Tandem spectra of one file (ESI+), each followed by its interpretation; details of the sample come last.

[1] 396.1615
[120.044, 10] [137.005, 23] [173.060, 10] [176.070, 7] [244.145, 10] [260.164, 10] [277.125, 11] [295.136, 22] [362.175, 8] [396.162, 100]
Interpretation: C23H26NO3S+; most likely C23H25NO3S as [M+H]+. No structure assigned. Observed at 306 s.
Annotated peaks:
- m/z 396.162 C23H26NO3S+ (precursor)
- m/z 362.175 C23H24NO3+ loss of H2S
- m/z 277.125 C16H21O2S+
- m/z 260.164 C16H22NO2+
- m/z 244.145 C16H20O2+•
- m/z 176.070 C10H10NO2+
- m/z 173.060 C11H9O2+
- m/z 137.005 C7H5OS+
- m/z 120.044 C7H6NO+

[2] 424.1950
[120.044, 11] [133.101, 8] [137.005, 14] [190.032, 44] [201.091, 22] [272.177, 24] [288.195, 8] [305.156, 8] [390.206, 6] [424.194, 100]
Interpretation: Losses from the precursor: H2S to 390.206. By mass alone: 133.101 C10H13+. Tentative formulas, best first: C25H30NO3S+, score 0.40. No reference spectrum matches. Observed at 310 s.

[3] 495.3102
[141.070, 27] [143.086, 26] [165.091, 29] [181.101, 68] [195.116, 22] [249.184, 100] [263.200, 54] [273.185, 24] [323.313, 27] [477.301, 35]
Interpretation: Best ion formula, uncertain: C31H43O5+. This scan alone may not settle the call. Observed at 311 s.
Annotated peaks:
- m/z 477.301 C31H41O4+ loss of H2O
- m/z 273.185 C18H25O2+
- m/z 263.200 C17H27O2+
- m/z 249.184 C16H25O2+
- m/z 195.116 C15H15+
- m/z 181.101 C14H13+
- m/z 165.091 C10H13O2+
- m/z 143.086 C11H11+
- m/z 141.070 C11H9+

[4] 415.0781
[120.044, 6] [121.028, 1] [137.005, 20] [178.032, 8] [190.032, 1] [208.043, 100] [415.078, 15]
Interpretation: Best ion formula, uncertain: C20H19N2O4S2+. Observed at 311 s.
Annotated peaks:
- m/z 415.078 C20H19N2O4S2+ (precursor)
- m/z 208.043 C10H10NO2S+
- m/z 178.032 C9H8NOS+
- m/z 137.005 C7H5OS+
- m/z 120.044 C7H6NO+

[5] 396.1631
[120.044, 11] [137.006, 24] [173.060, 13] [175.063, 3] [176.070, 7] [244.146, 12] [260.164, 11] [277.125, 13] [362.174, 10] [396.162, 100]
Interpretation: C23H26NO3S+; most likely C23H25NO3S as [M+H]+. No structure assigned. Observed at 312 s.
Annotated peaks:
- m/z 396.162 C23H26NO3S+ (precursor)
- m/z 362.174 C23H24NO3+ loss of H2S
- m/z 277.125 C16H21O2S+
- m/z 260.164 C16H22NO2+
- m/z 244.146 C16H20O2+•
- m/z 176.070 C10H10NO2+
- m/z 173.060 C11H9O2+
- m/z 137.006 C7H5OS+
- m/z 120.044 C7H6NO+

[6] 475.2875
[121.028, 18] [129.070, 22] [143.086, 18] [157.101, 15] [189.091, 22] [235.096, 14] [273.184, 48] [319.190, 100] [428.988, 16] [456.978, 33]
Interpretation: By mass alone: 157.101 C12H13+, 143.086 C11H11+, 129.070 C10H9+. Formula: undetermined. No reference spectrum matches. Observed at 314 s.

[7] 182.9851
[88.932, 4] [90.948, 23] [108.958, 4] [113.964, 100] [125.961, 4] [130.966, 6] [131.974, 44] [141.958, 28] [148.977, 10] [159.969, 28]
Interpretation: Reads as iron adduct ion (FeC5H7N2O2+). Observed at 315 s.

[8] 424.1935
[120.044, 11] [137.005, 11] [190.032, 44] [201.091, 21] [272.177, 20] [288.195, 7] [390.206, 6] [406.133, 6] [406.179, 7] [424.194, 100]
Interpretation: Losses from the precursor: H2S to 390.206. Tentative formulas, best first: C25H30NO3S+, score 0.84. The first would be C25H29NO3S as [M+H]+. Under C25H30NO3S+: main product ions: 390.206 C25H28NO3+, 288.195 C18H26NO2+, 201.091 C13H13O2+, 190.032 C10H8NOS+, 137.005 C7H5OS+, 120.044 C7H6NO+. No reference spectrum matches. Observed at 316 s.

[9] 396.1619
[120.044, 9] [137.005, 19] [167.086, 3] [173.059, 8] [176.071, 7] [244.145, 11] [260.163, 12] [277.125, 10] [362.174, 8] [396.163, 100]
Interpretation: C23H26NO3S+; most likely C23H25NO3S as [M+H]+. No structure assigned. Observed at 318 s.
Annotated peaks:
- m/z 396.163 C23H26NO3S+ (precursor)
- m/z 362.174 C23H24NO3+ loss of H2S
- m/z 277.125 C16H21O2S+
- m/z 260.163 C16H22NO2+
- m/z 244.145 C16H20O2+•
- m/z 176.071 C10H10NO2+
- m/z 173.059 C11H9O2+
- m/z 167.086 C13H11+
- m/z 137.005 C7H5OS+
- m/z 120.044 C7H6NO+

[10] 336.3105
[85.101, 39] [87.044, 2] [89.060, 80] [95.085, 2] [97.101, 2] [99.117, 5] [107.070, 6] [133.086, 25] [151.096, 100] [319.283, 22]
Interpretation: Likely Triethylene Glycol Monododecyl Ether, CCCCCCCCCCCCOCCOCCOCCO or a close isomer (C18H38O4, [M+NH4]+). Class: Organooxygen compounds. Observed at 322 s.
Structure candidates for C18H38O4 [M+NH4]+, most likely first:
- Triethylene Glycol Monododecyl Ether, CCCCCCCCCCCCOCCOCCOCCO (72%)
- 2-[2-[2-(10-methylundecoxy)ethoxy]ethoxy]ethanol, CC(C)CCCCCCCCCOCCOCCOCCO (6%)
- 2-[2-[2-(3-methylundecoxy)ethoxy]ethoxy]ethanol, CCCCCCCCC(C)CCOCCOCCOCCO (5%)
- 2-[2-[2-(9-methylundecoxy)ethoxy]ethoxy]ethanol, CCC(C)CCCCCCCCOCCOCCOCCO (4%)
- 2-[2-[2-(5-methylundecoxy)ethoxy]ethoxy]ethanol, CCCCCCC(C)CCCCOCCOCCOCCO (3%)
- none of these (10%)
Annotated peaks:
- m/z 319.283 C18H39O4+ loss of NH3
- m/z 151.096 C6H15O4+
- m/z 107.070 C4H11O3+
- m/z 99.117 C7H15+
- m/z 85.101 C6H13+

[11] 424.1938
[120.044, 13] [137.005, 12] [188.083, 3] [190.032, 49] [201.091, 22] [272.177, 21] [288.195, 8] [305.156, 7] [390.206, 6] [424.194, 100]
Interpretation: Losses from the precursor: H2S to 390.206. Tentative formulas, best first: C25H30NO3S+, score 0.90. The first would be C25H29NO3S as [M+H]+. Under C25H30NO3S+: main product ions: 390.206 C25H28NO3+, 305.156 C18H25O2S+, 288.195 C18H26NO2+, 201.091 C13H13O2+, 190.032 C10H8NOS+, 137.005 C7H5OS+, 120.044 C7H6NO+. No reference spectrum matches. Observed at 322 s.

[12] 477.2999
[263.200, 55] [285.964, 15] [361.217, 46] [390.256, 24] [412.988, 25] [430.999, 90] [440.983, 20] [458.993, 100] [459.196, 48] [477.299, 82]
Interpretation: Best ion formula, uncertain: C31H41O4+. Another ion of the same compound would help confirm this. Observed at 324 s.

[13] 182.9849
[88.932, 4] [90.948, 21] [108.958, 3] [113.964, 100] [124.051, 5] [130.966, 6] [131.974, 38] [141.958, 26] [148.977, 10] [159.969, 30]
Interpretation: Reads as iron adduct ion (FeC5H7N2O2+). Observed at 324 s.

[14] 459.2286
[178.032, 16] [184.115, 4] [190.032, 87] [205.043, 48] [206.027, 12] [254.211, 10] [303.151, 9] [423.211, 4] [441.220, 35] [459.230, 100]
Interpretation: Tentative formulas, best first: C25H35N2O4S+, score 0.28. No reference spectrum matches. Observed at 326 s.

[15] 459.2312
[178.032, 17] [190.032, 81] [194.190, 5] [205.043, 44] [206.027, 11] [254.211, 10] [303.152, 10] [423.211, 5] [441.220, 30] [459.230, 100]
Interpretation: Losses from the precursor: H2O to 441.220. Tentative formulas, best first: C25H35N2O4S+, score 0.77. The first would be C25H34N2O4S as [M+H]+. Under C25H35N2O4S+: assigned ions: 441.220 C25H33N2O3S+, 423.211 C25H31N2O2S+, 303.152 C17H23N2OS+, 254.211 C15H28NO2+, 206.027 C10H8NO2S+, 205.043 C10H9N2OS+, 194.190 C13H24N+, 190.032 C10H8NOS+, 178.032 C9H8NOS+. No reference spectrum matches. Observed at 326 s.

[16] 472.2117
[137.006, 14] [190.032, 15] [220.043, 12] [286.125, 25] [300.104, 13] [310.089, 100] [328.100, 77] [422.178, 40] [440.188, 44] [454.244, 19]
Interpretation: Formula: undetermined. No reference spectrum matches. Observed at 328 s.

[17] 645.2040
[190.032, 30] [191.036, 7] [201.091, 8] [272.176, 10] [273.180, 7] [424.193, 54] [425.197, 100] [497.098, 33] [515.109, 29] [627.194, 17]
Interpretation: Losses from the precursor: H2O to 627.194. Tentative formulas, best first: C32H34N2NaO11+, score 0.08. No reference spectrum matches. Observed at 329 s.

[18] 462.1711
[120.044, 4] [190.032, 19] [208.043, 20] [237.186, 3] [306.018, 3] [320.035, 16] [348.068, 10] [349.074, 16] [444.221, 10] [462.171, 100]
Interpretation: Tentative formulas, best first: C25H29NNaO4S+, score 0.12. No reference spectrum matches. Observed at 331 s.

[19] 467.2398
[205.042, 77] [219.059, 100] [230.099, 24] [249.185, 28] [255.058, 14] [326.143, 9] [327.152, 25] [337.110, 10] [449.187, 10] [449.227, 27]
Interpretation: Losses from the precursor: H2O to 449.227. Formula: undetermined. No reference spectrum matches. Observed at 332 s.

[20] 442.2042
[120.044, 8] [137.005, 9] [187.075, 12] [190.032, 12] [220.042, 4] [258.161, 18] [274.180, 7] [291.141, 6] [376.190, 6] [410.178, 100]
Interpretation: Losses from the precursor: CH4O to 410.178. Tentative formulas, best first: C25H32NO4S+, score 0.88. The first would be C25H31NO4S as [M+H]+. Under C25H32NO4S+: assigned ions: 410.178 C24H28NO3S+, 376.190 C24H26NO3+, 291.141 C17H23O2S+, 274.180 C17H24NO2+, 220.042 C11H10NO2S+, 190.032 C10H8NOS+, 187.075 C12H11O2+, 137.005 C7H5OS+, 120.044 C7H6NO+. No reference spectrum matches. Observed at 332 s.

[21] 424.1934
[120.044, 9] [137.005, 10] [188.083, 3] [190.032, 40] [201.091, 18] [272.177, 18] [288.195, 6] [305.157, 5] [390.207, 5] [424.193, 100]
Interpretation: Losses from the precursor: H2S to 390.207. Tentative formulas, best first: C25H30NO3S+, score 0.87. The first would be C25H29NO3S as [M+H]+. Under C25H30NO3S+: peaks explained: 390.207 C25H28NO3+, 305.157 C18H25O2S+, 288.195 C18H26NO2+, 201.091 C13H13O2+, 190.032 C10H8NOS+, 137.005 C7H5OS+, 120.044 C7H6NO+. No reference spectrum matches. Observed at 336 s.

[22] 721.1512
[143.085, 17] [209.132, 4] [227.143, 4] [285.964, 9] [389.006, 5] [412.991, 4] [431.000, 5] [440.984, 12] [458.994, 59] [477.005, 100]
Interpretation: Tentative formulas, best first: C32H34O17P+, score 0.62; C34H29N2O16+, score 0.09. The first would be C32H33O17P as [M+H]+. Under C32H34O17P+: main product ions: 477.005 C16H14O15P+, 458.994 C16H12O14P+, 440.984 C16H10O13P+, 431.000 C15H12O13P+, 143.085 C11H11+. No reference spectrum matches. Observed at 340 s.

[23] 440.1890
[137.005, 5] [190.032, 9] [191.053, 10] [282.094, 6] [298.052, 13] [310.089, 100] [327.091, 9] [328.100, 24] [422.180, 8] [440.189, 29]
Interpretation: Best ion formula, uncertain: C25H30NO4S+. Observed at 341 s.
Annotated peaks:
- m/z 440.189 C25H30NO4S+ (precursor)
- m/z 422.180 C25H28NO3S+ loss of H2O
- m/z 328.100 C18H18NO3S+
- m/z 310.089 C18H16NO2S+
- m/z 298.052 C16H12NO3S+
- m/z 282.094 C17H16NOS+
- m/z 191.053 C11H11OS+
- m/z 190.032 C10H8NOS+
- m/z 137.005 C7H5OS+

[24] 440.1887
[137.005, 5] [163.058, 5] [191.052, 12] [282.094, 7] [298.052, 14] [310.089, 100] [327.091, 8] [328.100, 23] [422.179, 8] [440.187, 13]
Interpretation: Best ion formula, uncertain: C25H30NO4S+. Observed at 346 s.
Annotated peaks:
- m/z 440.187 C25H30NO4S+ (precursor)
- m/z 422.179 C25H28NO3S+ loss of H2O
- m/z 328.100 C18H18NO3S+
- m/z 310.089 C18H16NO2S+
- m/z 298.052 C16H12NO3S+
- m/z 282.094 C17H16NOS+
- m/z 191.052 C11H11OS+
- m/z 163.058 C10H11S+
- m/z 137.005 C7H5OS+

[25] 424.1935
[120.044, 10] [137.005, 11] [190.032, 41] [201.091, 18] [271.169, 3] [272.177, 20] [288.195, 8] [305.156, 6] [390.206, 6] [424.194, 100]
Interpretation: Losses from the precursor: H2S to 390.206. Tentative formulas, best first: C25H30NO3S+, score 0.90. The first would be C25H29NO3S as [M+H]+. Under C25H30NO3S+: fragments: 390.206 C25H28NO3+, 305.156 C18H25O2S+, 288.195 C18H26NO2+, 271.169 C18H23O2+, 201.091 C13H13O2+, 190.032 C10H8NOS+, 137.005 C7H5OS+, 120.044 C7H6NO+. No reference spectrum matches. Observed at 347 s.

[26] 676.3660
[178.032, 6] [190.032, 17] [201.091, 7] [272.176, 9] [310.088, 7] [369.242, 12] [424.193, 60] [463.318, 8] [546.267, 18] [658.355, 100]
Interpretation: Losses from the precursor: H2O to 658.355. Formula: undetermined. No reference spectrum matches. Observed at 350 s.

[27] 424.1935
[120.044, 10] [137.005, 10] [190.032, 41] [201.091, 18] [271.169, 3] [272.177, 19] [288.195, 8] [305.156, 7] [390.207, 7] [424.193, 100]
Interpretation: Losses from the precursor: H2S to 390.207. Tentative formulas, best first: C25H30NO3S+, score 0.89. The first would be C25H29NO3S as [M+H]+. Under C25H30NO3S+: assigned ions: 390.207 C25H28NO3+, 305.156 C18H25O2S+, 288.195 C18H26NO2+, 271.169 C18H23O2+, 201.091 C13H13O2+, 190.032 C10H8NOS+, 137.005 C7H5OS+, 120.044 C7H6NO+. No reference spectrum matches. Observed at 352 s.

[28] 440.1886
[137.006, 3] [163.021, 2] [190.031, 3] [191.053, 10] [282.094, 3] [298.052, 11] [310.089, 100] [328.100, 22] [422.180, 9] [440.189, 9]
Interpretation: Best ion formula, uncertain: C25H30NO4S+. Observed at 353 s.
Annotated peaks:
- m/z 440.189 C25H30NO4S+ (precursor)
- m/z 422.180 C25H28NO3S+ loss of H2O
- m/z 328.100 C18H18NO3S+
- m/z 310.089 C18H16NO2S+
- m/z 298.052 C16H12NO3S+
- m/z 191.053 C11H11OS+

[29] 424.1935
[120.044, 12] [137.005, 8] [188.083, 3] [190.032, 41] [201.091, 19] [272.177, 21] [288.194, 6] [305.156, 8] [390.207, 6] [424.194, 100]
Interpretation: Tentative formulas, best first: C25H30NO3S+, score 0.56. The first would be C25H29NO3S as [M+H]+. Under C25H30NO3S+: main product ions: 390.207 C25H28NO3+, 305.156 C18H25O2S+, 201.091 C13H13O2+, 190.032 C10H8NOS+, 137.005 C7H5OS+, 120.044 C7H6NO+. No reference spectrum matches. Observed at 358 s.

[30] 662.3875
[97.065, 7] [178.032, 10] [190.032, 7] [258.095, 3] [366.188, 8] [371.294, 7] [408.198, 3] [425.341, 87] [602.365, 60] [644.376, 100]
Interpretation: Best ion formula, uncertain: C40H56NO5S+. Observed at 362 s.
Annotated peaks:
- m/z 644.376 C40H54NO4S+ loss of H2O
- m/z 602.365 C38H52NO3S+ loss of C2H4O2
- m/z 425.341 C29H45O2+
- m/z 371.294 C25H39O2+
- m/z 366.188 C23H28NOS+
- m/z 190.032 C10H8NOS+
- m/z 178.032 C9H8NOS+
- m/z 97.065 C6H9O+

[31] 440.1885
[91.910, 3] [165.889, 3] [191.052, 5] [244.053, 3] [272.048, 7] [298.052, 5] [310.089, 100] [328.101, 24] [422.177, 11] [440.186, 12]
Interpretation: Best ion formula, uncertain: C25H30NO4S+. Observed at 362 s.
Annotated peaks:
- m/z 440.186 C25H30NO4S+ (precursor)
- m/z 422.177 C25H28NO3S+ loss of H2O
- m/z 328.101 C18H18NO3S+
- m/z 310.089 C18H16NO2S+
- m/z 298.052 C16H12NO3S+
- m/z 191.052 C11H11OS+

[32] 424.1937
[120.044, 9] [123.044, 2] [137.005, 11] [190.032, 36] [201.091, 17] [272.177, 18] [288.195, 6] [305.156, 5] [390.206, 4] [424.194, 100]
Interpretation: Losses from the precursor: H2S to 390.206. Tentative formulas, best first: C25H30NO3S+, score 0.85. The first would be C25H29NO3S as [M+H]+. Under C25H30NO3S+: assigned ions: 390.206 C25H28NO3+, 305.156 C18H25O2S+, 288.195 C18H26NO2+, 201.091 C13H13O2+, 190.032 C10H8NOS+, 137.005 C7H5OS+, 123.044 C7H7O2+, 120.044 C7H6NO+. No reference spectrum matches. Observed at 363 s.

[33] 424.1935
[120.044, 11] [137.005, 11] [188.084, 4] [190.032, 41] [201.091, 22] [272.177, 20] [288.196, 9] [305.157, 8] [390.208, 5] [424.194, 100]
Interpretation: Tentative formulas, best first: C25H30NO3S+, score 0.87. Under C25H30NO3S+: fragment formulas: 390.208 C25H28NO3+, 305.157 C18H25O2S+, 288.196 C18H26NO2+, 201.091 C13H13O2+, 190.032 C10H8NOS+, 137.005 C7H5OS+, 120.044 C7H6NO+. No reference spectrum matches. Observed at 368 s.

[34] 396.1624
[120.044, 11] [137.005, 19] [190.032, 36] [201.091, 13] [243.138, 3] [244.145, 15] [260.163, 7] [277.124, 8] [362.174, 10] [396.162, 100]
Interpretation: Best ion formula, uncertain: C23H26NO3S+. Observed at 369 s.
Annotated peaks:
- m/z 396.162 C23H26NO3S+ (precursor)
- m/z 362.174 C23H24NO3+ loss of H2S
- m/z 277.124 C16H21O2S+
- m/z 260.163 C16H22NO2+
- m/z 244.145 C16H20O2+•
- m/z 243.138 C16H19O2+
- m/z 201.091 C13H13O2+
- m/z 190.032 C10H8NOS+
- m/z 137.005 C7H5OS+
- m/z 120.044 C7H6NO+

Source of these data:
Organism: Pseudomonas
Acquired on: Q Exactive
Preparation in this study: Crude Pseudomonas extract fractionated by SPE (20-100%) and numbered chromatographic fractions; LC-MS/MS on a Q Exactive.
Fraction: 12
Dataset: Fractions Pseudomonas
Tags: Bioactivity guided fractionation
